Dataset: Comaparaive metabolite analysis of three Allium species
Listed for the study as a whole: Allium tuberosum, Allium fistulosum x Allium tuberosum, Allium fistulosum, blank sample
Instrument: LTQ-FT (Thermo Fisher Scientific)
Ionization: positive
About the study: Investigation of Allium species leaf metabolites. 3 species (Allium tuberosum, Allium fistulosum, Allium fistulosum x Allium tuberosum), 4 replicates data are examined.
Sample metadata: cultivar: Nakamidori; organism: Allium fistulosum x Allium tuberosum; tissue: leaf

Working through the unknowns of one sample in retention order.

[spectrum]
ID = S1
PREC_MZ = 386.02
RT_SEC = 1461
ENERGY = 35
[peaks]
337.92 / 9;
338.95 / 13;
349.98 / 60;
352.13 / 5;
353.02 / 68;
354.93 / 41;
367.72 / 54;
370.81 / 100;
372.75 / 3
Reads as inorganic or metal-containing ion.

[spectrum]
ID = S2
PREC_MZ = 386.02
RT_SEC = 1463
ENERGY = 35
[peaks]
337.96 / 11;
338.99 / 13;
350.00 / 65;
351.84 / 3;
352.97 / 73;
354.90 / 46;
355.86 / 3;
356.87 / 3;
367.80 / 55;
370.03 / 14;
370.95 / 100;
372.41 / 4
Reads as inorganic or metal-containing ion.

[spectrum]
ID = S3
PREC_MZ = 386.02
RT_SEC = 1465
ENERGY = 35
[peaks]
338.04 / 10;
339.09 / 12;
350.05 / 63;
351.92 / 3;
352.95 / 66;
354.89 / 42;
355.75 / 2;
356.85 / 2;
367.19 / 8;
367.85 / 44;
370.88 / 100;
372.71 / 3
Reads as inorganic or metal-containing ion.

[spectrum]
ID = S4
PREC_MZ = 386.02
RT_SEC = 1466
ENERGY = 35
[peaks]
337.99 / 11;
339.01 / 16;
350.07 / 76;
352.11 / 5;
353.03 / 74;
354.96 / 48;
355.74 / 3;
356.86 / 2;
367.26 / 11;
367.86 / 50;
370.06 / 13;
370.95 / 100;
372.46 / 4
Reads as inorganic or metal-containing ion. This scan alone may not settle the call.

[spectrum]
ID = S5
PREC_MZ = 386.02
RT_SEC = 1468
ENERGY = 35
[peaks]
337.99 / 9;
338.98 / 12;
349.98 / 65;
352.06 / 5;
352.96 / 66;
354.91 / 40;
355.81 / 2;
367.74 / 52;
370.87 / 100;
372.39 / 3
Reads as inorganic or metal-containing ion.

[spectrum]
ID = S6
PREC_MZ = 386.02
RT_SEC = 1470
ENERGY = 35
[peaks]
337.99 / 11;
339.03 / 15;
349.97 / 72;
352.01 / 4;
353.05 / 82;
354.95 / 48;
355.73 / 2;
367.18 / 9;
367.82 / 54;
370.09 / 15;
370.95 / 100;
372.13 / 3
Reads as inorganic or metal-containing ion.

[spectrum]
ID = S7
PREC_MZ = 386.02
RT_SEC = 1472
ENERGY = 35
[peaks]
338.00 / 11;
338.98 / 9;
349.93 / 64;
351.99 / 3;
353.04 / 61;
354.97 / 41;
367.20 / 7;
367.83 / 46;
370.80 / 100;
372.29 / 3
Reads as inorganic or metal-containing ion.

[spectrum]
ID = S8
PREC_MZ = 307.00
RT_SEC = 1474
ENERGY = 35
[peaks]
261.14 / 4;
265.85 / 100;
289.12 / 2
Reads as inorganic or metal-containing ion.

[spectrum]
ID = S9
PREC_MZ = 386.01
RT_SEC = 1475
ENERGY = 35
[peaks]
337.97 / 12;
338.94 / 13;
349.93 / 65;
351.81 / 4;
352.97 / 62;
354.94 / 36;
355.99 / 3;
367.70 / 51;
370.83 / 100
Reads as inorganic or metal-containing ion.

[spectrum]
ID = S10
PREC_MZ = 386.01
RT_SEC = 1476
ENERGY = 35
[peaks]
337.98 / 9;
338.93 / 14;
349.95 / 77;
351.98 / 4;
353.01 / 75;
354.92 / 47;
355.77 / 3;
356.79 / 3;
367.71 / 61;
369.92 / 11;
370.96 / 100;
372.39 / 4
Reads as inorganic or metal-containing ion.

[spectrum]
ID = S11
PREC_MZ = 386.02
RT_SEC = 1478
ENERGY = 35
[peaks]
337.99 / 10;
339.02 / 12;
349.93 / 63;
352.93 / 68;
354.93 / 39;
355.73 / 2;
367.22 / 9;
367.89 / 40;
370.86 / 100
Reads as inorganic or metal-containing ion.

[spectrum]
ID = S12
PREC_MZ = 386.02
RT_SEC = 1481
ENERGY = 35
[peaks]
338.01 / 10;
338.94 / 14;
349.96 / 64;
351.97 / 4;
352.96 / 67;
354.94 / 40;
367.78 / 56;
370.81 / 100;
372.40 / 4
Reads as inorganic or metal-containing ion.

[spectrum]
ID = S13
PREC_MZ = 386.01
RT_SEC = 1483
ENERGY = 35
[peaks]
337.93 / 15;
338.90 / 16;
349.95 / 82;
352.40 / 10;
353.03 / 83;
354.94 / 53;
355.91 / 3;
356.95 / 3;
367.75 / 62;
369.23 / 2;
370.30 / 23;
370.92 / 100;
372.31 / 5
Reads as inorganic or metal-containing ion.

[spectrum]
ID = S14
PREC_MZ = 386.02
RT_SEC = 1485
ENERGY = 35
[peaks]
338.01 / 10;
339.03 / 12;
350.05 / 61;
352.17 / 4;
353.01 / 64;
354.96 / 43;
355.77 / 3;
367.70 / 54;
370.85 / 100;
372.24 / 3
Reads as inorganic or metal-containing ion. This scan alone may not settle the call.

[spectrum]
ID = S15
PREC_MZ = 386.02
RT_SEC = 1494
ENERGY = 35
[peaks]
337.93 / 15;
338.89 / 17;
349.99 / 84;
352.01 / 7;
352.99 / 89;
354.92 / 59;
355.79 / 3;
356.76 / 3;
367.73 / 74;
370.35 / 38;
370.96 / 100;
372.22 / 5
Reads as inorganic or metal-containing ion.

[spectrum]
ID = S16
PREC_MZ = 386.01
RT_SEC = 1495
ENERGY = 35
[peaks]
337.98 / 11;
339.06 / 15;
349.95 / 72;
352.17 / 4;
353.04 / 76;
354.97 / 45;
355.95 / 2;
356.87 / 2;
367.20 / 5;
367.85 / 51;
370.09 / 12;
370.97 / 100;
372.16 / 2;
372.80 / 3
Reads as inorganic or metal-containing ion.

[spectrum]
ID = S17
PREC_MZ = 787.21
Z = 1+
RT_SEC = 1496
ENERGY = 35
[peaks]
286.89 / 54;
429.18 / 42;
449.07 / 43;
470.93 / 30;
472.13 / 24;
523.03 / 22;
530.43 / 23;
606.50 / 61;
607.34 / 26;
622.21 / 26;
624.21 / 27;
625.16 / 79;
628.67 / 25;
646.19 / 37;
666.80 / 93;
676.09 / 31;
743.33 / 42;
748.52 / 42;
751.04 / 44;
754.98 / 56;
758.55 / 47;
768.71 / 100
Best ion formula, uncertain: C37H39O19+.

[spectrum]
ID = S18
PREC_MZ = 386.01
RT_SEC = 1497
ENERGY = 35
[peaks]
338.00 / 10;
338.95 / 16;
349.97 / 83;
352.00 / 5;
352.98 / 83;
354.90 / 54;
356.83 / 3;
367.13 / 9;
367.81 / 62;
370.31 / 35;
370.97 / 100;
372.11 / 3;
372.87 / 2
Reads as inorganic or metal-containing ion.

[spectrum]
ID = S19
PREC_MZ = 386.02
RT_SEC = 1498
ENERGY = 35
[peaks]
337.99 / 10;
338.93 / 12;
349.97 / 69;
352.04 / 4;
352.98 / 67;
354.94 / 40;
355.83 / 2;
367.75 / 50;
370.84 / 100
Reads as inorganic or metal-containing ion.

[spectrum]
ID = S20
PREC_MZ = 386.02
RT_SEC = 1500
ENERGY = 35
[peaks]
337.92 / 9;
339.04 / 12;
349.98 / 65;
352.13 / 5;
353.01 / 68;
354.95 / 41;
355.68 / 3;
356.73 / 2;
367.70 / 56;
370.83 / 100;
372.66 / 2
Reads as inorganic or metal-containing ion.

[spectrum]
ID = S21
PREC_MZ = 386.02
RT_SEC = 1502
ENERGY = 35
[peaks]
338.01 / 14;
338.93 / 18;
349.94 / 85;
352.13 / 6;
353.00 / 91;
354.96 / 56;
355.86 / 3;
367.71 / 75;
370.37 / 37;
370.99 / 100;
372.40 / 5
Reads as inorganic or metal-containing ion. This scan alone may not settle the call.

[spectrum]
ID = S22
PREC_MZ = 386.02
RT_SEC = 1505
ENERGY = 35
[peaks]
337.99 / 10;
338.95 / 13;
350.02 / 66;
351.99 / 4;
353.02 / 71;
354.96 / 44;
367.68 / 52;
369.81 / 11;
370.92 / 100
Reads as inorganic or metal-containing ion.
